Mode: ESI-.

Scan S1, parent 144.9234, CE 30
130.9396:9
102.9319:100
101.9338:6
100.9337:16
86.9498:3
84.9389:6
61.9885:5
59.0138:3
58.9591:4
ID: Likely inorganic or metal-containing ion. tR 7.3 min.

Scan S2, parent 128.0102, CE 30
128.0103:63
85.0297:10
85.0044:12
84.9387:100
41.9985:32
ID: Composition C3H2N3O3-; not identified further. tR 7.3 min.

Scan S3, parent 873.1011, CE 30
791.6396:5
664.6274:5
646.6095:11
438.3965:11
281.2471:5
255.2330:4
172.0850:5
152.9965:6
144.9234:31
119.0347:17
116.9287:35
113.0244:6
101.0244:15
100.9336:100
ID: By mass alone: 119.0347 C4H7O4-, 113.0244 C5H5O3-, 101.0244 C4H5O3-. No formula scored well. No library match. tR 7.3 min.

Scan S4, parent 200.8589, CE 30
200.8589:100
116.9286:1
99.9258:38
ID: Likely inorganic or metal-containing ion. tR 7.3 min.

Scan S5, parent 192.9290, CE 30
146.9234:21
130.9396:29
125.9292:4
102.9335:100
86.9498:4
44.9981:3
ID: Likely inorganic or metal-containing ion. tR 7.3 min.

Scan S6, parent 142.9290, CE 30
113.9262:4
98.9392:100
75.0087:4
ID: Likely inorganic or metal-containing ion. tR 7.3 min.

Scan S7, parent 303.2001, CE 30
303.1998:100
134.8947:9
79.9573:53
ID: Likely formula C16H32O3S ([M-H]-, ion C16H31O3S-). A better scan would help confirm this. tR 7.3 min.
Candidates for C16H32O3S [M-H]-, with the chance of each: 0.28 hexadec-2-ene-1-sulfonic acid, CCCCCCCCCCCCCC=CCS(=O)(=O)O; 0.72 not listed

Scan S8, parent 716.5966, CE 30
681.6248:3
680.6197:36 = C42H82NO5- (loss of HCl)
670.6234:4
460.2825:8
434.2677:3
381.1746:3
282.2529:3
281.2486:40 = C18H33O2-
256.2365:9
255.2329:100 = C16H31O2-
241.2169:6 = C15H29O2-
152.9959:23 = C4H6ClO4-
116.9288:4
100.9340:4
ID: Likely formula C42H83NO5 ([M+Cl]-, ion C42H83ClNO5-). The spectrum may be mixed. tR 7.3 min.

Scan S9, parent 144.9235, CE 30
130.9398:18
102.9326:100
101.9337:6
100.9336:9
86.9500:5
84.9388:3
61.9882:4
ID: Likely inorganic or metal-containing ion. tR 7.3 min.

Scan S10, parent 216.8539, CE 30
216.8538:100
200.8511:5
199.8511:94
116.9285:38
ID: Likely inorganic or metal-containing ion. tR 7.3 min.

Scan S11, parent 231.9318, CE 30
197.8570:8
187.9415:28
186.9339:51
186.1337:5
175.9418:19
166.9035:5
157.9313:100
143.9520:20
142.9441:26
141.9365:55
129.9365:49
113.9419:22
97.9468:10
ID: Likely inorganic or metal-containing ion. tR 7.3 min.

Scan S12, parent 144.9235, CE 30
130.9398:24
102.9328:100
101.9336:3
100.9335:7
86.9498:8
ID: Likely inorganic or metal-containing ion. tR 7.3 min.

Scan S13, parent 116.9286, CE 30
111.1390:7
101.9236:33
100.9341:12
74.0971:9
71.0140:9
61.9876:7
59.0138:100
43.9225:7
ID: No formula scored well. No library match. tR 7.3 min.

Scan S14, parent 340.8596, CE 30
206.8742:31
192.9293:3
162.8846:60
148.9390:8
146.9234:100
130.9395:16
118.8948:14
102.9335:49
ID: Likely inorganic or metal-containing ion. tR 7.3 min.

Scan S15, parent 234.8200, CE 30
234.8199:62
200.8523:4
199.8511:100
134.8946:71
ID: Likely inorganic or metal-containing ion. tR 7.3 min.

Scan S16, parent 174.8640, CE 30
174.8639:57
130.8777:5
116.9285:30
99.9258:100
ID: Likely inorganic or metal-containing ion. tR 7.3 min.

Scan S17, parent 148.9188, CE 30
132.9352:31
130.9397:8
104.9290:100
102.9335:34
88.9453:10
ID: Likely inorganic or metal-containing ion. tR 7.3 min.

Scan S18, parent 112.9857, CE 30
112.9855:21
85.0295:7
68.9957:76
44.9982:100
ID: Composition C2F3O2-; not identified further. Some main peaks are unassigned, so the spectrum may be mixed. tR 7.3 min.

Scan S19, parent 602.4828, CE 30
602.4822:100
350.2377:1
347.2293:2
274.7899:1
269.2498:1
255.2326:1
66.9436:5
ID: Tentative composition C34H68NO5S-. tR 7.3 min.

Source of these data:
Source: Lacticaseibacillus casei
MS platform: Thermo Orbitrap Exploris 120
Preparation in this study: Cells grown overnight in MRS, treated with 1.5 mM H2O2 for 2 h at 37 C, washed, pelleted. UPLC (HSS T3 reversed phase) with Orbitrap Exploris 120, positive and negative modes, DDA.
Medium: MRS
Genotype: wild type
Material: bacterial cells
Dose: 1.5 mM
Treatment: hydrogen peroxide oxidative stress
Method: negative ion mode, reversed phase
Time: 2 hours
Project: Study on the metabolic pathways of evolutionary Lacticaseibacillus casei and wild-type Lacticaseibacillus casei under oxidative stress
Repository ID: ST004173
